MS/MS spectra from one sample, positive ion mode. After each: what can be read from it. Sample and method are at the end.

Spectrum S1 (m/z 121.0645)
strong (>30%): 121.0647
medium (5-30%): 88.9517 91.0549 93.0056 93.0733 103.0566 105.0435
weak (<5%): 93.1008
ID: The ion is C8H9O+. This scan alone may not settle the call. Observed at 31 s.

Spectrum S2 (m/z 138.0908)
strong (>30%): 121.0642 [C8H9O+ (NH3 lost)]
medium (5-30%): 122.0667 138.0934
weak (<5%): 91.0239 114.9695 134.9781
ID: The ion is C8H12NO+. This scan alone may not settle the call. Observed at 34 s.

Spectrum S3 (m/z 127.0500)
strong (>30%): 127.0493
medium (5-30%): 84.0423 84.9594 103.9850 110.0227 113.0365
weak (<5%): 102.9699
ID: The ion is C5H7N2O2+. This scan alone may not settle the call. Observed at 36 s.

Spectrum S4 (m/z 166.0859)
strong (>30%): 120.0806 [C8H10N+ phenylalanine immonium] 166.0865 [C9H12NO2+ precursor]
medium (5-30%): 84.9582 102.9734 121.0829
weak (<5%): 125.9886 142.9680 143.9997 148.9440 162.0018
ID: [M+H]+ of C9H11NO2, probably Phenylalanine, NC(Cc1ccccc1)C(=O)O. Likely class: Carboxylic acids and derivatives. This scan alone may not settle the call. Observed at 53 s.
Ranked candidates for C9H11NO2 [M+H]+: Phenylalanine, NC(Cc1ccccc1)C(=O)O, p=89%; not listed, p=11%

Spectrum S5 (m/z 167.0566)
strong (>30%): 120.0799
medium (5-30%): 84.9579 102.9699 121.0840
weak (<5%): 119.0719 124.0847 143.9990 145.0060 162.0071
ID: Best ion formula, uncertain: C6H7N4O2+. The call may need more than this one scan. Some main peaks are unassigned, so the spectrum may be mixed. Observed at 64 s.

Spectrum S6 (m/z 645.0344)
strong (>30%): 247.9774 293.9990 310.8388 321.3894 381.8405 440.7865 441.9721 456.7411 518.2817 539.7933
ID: Likely inorganic or metal-containing ion. Observed at 80 s.

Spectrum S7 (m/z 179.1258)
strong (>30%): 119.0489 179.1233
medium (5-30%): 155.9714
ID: The ion is C11H16NO+. The selected precursor is its M+1 isotope peak. Observed at 111 s.

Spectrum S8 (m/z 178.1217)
strong (>30%): 178.1235 [C11H16NO+ precursor]
medium (5-30%): 91.0548 [C7H7+ (C4H9NO lost)] 119.0489 [C8H7O+ (C3H9N lost)] 131.0008
weak (<5%): 84.9587 106.9948 115.0067 128.9502 136.9286 153.9510
ID: Best ion formula, uncertain: C11H16NO+. Observed at 113 s.

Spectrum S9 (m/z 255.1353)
strong (>30%): 148.1110 [C10H14N+] 175.1217 [C11H15N2+ (CH4O4 lost)] 237.1212
medium (5-30%): 84.9577 121.0656 153.0024 219.1148 219.9818 220.1255 251.9280
ID: Tentatively pyrraline, NC(CCCCn1c(C=O)ccc1CO)C(=O)O or a related isomer (C12H18N2O4, [M+H]+). This scan alone may not settle the call. Observed at 120 s.
Ranked candidates for C12H18N2O4 [M+H]+: pyrraline, NC(CCCCn1c(C=O)ccc1CO)C(=O)O, p=36%; not listed, p=64%

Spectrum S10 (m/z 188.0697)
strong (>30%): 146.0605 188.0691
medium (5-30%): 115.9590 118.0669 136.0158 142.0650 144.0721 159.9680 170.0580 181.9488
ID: Best ion formula, uncertain: C11H10NO2+. Observed at 125 s.

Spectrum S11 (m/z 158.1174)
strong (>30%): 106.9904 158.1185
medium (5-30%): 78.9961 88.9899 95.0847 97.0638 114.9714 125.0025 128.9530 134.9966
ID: The ion is C8H16NO2+. Observed at 150 s.

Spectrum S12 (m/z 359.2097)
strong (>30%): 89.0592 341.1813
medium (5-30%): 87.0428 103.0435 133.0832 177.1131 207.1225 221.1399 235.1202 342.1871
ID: Reads as magnesium adduct ion (MgC17H35O4S+). Observed at 152 s.

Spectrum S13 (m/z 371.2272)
strong (>30%): 89.0586 [C4H9O2+] 133.0863 [C6H13O3+] 177.1115 [C8H17O4+] 371.2267 [C16H35O9+ precursor]
medium (5-30%): 90.0636 221.1401 283.1704 348.0113 360.9036
weak (<5%): 251.9179
ID: The ion is C16H35O9+. This scan alone may not settle the call. Observed at 160 s.

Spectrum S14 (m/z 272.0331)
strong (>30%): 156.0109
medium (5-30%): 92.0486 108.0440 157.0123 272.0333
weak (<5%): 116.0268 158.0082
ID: Tentatively sulfamethizole, Cc1nnc(NS(=O)(=O)c2ccc(N)cc2)s1 (C9H10N4O2S2, [M+H]+). The selected precursor is its M+1 isotope peak. Observed at 164 s.

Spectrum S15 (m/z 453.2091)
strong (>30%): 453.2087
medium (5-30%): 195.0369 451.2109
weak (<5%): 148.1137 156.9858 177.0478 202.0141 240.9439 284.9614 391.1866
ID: Best ion formula, uncertain: C24H31F2O6+. This scan alone may not settle the call. Observed at 166 s.

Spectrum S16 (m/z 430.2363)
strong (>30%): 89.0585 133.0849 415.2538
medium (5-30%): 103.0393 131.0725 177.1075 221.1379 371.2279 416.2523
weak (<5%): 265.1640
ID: Small ions: 103.0393 C4H7O3+, 89.0585 C4H9O2+. Often a marker: 89.0585 (polyethylene glycol unit); isomers are possible. Formula: undetermined. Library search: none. Observed at 168 s.

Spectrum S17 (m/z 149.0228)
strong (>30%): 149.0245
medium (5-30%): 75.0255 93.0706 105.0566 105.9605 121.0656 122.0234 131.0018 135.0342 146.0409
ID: Formula: undetermined. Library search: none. Observed at 169 s.

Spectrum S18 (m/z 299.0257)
strong (>30%): 184.0037 [C5H4N4O2S+•] 299.0260 [C10H11N4O3S2+ precursor]
medium (5-30%): 116.0284 120.0423 [C5H4N4+•] 136.0397 [C7H6NO2+] 138.0609 148.0498 [C7H6N3O+] 185.0038 187.0290 [C5H7N4O2S+] 283.1726
ID: Best ion formula, uncertain: C10H11N4O3S2+. Observed at 173 s.
Ranked candidates for C10H10N4O3S2 [M+H]+: Cc1nnc(NS(=O)(=O)c2ccc(NC=O)cc2)s1 (in silico), p=11%; not listed, p=89%

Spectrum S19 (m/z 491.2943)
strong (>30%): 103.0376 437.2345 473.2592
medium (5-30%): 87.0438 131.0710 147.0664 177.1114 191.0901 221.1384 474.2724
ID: Small ions: 131.0710 C6H11O3+, 87.0438 C4H7O2+. Formula: undetermined. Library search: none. Observed at 173 s.

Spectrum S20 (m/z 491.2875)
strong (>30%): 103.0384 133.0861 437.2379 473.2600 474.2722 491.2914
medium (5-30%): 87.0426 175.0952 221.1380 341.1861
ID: Small ions: 133.0861 C6H13O3+, 103.0384 C4H7O3+. Often a marker: 133.0861 (polyethylene glycol unit); isomers are possible. Formula: undetermined. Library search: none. Observed at 174 s.

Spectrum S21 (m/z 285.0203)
strong (>30%): 156.0104 [C6H6NO2S+ from *S(=O)(=O)c1ccc(N)cc1] 285.0205 [C10H10ClN4O2S+ precursor]
medium (5-30%): 92.0503 [C6H6N+ from *c1ccc(N)cc1] 108.0432 130.0180 157.0123 158.0061
weak (<5%): 93.9320 201.1854 245.0458
ID: [M+H]+ of C10H9ClN4O2S, probably Sulfachloropyridazine, Nc1ccc(S(=O)(=O)Nc2ccc(Cl)nn2)cc1. Likely class: Benzene and substituted derivatives. Observed at 177 s.
Ranked candidates for C10H9ClN4O2S [M+H]+: Sulfachloropyridazine, Nc1ccc(S(=O)(=O)Nc2ccc(Cl)nn2)cc1, p=88%; Sulfaclozine, Nc1ccc(S(=O)(=O)Nc2cncc(Cl)n2)cc1, p=4%; not listed, p=8%

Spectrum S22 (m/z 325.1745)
strong (>30%): 136.0750 [C8H10NO+] 164.0708 [C9H10NO2+] 182.0817 [C9H12NO3+]
medium (5-30%): 124.0714 126.0877 137.0773 151.9838 165.0741 183.0866 305.8309
ID: Best ion formula, uncertain: C16H25N2O5+. This ion alone may not settle the call. Observed at 178 s.

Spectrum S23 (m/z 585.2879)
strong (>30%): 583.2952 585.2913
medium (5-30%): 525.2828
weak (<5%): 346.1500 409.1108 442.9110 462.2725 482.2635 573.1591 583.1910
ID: Best ion formula, uncertain: C24H50KO13+. This scan alone may not settle the call. Some main peaks are unassigned, so the spectrum may be mixed. Observed at 183 s.

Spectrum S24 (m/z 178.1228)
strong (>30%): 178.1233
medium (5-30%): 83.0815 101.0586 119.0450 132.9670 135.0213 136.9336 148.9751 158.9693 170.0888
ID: The ion is C11H16NO+. This scan alone may not settle the call. Observed at 185 s.

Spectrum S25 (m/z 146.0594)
strong (>30%): 118.0653 [C8H8N+ (CO lost)] 146.0596 [C9H8NO+ precursor]
medium (5-30%): 104.0415 119.0708 122.0157 142.9886
ID: Best ion formula, uncertain: C9H8NO+. Observed at 187 s.

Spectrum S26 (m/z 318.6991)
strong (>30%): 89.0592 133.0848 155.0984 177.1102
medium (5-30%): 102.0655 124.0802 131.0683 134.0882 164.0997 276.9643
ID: Small ions: 102.0655 C3H8N3O+, 89.0592 C4H9O2+. Often a marker: 89.0592 (polyethylene glycol unit); isomers are possible. Formula: undetermined. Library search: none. Observed at 191 s.

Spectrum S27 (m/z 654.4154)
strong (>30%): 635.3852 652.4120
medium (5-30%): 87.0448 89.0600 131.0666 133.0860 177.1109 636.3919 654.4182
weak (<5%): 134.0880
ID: Small ions: 133.0860 C6H13O3+, 89.0600 C4H9O2+, 87.0448 C4H7O2+. Often a marker: 133.0860 (polyethylene glycol unit), 89.0600 (polyethylene glycol unit); isomers are possible. Formula: undetermined. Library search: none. Observed at 191 s.

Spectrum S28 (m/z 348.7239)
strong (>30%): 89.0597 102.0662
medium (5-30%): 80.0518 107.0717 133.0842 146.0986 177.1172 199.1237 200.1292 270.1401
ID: Small ions: 89.0597 C4H9O2+. Often a marker: 89.0597 (polyethylene glycol unit); isomers are possible. Formula: undetermined. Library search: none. Observed at 194 s.

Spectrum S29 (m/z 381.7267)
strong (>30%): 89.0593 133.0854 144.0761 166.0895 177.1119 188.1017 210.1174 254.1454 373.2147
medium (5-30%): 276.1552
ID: Small ions: 144.0761 C5H10N3O2+, 89.0593 C4H9O2+. Often a marker: 89.0593 (polyethylene glycol unit); isomers are possible. Formula: undetermined. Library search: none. Observed at 198 s.

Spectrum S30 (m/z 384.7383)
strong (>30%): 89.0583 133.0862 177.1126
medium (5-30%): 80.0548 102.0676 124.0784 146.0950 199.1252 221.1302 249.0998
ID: Small ions: 133.0862 C6H13O3+. Often a marker: 133.0862 (polyethylene glycol unit); isomers are possible. Formula: undetermined. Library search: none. Observed at 201 s.

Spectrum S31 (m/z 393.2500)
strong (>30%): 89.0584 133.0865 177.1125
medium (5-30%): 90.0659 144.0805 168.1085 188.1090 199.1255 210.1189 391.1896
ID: Small ions: 144.0805 C10H10N+, 133.0865 C6H13O3+. Often a marker: 133.0865 (polyethylene glycol unit); isomers are possible. Formula candidates: C20H33N4O4+ (55% of fragment height). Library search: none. Observed at 201 s.

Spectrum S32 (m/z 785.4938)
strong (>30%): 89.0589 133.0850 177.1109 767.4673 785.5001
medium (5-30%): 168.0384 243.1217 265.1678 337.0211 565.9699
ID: Small ions: 89.0589 C4H9O2+. Often a marker: 89.0589 (polyethylene glycol unit); isomers are possible. Formula: undetermined. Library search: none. Observed at 201 s.

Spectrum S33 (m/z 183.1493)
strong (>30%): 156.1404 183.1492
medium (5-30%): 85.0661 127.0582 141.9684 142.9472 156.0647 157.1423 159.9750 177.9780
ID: The ion is C10H19N2O+. This scan alone may not settle the call. Some main peaks are unassigned, so the spectrum may be mixed. Observed at 202 s.

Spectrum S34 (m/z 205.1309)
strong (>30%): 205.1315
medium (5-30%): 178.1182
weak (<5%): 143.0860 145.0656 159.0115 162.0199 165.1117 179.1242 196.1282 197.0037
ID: The ion is C10H18N2NaO+. This scan alone may not settle the call. Observed at 204 s.

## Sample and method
Organism or sample type: Homo sapiens
MS platform: maXis impact HD
Material: stool (fecal swab)
Extract: 90% ethanol-water
Method: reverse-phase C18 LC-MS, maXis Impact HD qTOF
Data set: American Gut Phase 1 - Metabolomics
